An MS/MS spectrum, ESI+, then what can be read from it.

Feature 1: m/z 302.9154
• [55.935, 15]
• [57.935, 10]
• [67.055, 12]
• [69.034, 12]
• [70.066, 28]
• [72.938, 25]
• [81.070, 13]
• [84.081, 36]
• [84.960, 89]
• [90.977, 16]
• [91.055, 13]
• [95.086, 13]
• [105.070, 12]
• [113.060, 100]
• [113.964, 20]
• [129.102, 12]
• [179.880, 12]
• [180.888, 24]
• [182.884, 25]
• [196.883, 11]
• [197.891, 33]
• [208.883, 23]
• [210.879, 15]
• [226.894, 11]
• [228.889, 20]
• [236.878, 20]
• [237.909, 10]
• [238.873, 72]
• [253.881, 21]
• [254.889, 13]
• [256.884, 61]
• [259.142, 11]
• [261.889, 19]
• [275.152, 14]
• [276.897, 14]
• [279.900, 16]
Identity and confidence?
Likely inorganic or metal-containing ion. Eluted at 6.1 min.

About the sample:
Acquired on: Q Exactive Plus
Run type: pooled QC
Method: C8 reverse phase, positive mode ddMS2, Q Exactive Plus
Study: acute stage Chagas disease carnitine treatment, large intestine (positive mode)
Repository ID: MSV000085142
